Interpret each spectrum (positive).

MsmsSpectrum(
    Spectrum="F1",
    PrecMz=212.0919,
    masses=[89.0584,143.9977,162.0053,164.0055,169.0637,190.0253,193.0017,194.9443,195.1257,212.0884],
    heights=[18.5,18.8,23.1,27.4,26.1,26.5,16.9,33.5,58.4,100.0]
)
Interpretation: Tentative composition C8H15NNaO4+. Another ion of the same compound would help confirm this. Much of the strong signal is not assigned to this ion. It comes off at 2.0 min.

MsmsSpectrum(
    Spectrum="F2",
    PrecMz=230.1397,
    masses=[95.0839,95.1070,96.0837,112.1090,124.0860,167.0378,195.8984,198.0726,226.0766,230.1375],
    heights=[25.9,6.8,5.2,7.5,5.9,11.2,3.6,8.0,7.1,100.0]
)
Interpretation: Tentative composition C11H20NO4+. A better scan would help confirm this. It comes off at 1.7 min.

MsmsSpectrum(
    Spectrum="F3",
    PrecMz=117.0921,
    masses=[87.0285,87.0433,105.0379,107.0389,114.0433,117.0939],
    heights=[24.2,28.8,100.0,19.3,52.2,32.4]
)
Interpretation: Tentative composition C6H13O2+. A better scan would help confirm this. Much of the strong signal is not assigned to this ion. It comes off at 0.9 min.

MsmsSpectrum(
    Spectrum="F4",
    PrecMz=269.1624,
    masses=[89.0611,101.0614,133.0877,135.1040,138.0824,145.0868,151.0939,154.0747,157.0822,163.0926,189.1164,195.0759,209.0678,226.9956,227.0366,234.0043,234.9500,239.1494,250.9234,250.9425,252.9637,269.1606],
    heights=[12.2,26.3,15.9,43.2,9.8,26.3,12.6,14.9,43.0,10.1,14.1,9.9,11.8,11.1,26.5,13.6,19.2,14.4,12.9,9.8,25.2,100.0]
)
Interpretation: Tentative composition C11H25O7+. A better scan would help confirm this. Much of the strong signal is not assigned to this ion. It comes off at 1.4 min.

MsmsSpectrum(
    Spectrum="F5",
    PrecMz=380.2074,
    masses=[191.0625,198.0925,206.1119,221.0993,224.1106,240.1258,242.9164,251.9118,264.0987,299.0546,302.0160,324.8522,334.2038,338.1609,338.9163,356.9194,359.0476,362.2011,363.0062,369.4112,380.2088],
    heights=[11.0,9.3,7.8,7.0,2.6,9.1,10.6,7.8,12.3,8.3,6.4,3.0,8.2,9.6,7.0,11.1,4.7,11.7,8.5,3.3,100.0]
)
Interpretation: Mass differences fit C3H6 to 338.1609, CH2O2 to 334.2038. No formula scored well. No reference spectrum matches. It comes off at 2.0 min.

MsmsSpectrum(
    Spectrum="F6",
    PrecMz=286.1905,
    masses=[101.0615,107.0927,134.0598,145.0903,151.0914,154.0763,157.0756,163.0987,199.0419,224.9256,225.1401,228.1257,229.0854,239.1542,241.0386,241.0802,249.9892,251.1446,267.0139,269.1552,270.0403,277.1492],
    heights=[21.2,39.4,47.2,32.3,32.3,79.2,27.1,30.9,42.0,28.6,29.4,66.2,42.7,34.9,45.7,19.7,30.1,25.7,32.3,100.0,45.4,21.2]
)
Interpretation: Candidate ion formulas, none certain: C17H24N3O+ 0.33. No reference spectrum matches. It comes off at 1.2 min.

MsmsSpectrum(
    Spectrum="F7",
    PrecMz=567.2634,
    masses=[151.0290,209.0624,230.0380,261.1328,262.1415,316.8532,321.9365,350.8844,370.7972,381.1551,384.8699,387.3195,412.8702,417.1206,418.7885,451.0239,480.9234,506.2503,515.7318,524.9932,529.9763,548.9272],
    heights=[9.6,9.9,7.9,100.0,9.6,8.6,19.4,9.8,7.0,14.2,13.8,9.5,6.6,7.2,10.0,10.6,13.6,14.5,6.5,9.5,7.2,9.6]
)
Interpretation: Candidate ion formulas, none certain: C29H45O7P2+ 0.09. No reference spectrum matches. It comes off at 1.8 min.

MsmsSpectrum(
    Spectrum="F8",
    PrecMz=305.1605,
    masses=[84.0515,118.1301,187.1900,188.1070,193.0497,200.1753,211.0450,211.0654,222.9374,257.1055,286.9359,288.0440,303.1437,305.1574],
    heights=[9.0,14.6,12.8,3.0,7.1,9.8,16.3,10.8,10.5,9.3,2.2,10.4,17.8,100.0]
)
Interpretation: Tentative composition C12H26NaO7+. Another ion of the same compound would help confirm this. It comes off at 2.0 min.

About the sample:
Sample origin: Homo sapiens
MS platform: maXis
Study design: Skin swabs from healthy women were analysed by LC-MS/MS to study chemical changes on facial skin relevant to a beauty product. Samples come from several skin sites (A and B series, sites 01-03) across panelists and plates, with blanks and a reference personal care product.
This injection: material: facial skin swab; clinical group: healthy; extract: ethanol-water 1:1; method: C18 reverse phase, ESI positive, maXis
Dataset: Shiseido skin samples
Accession: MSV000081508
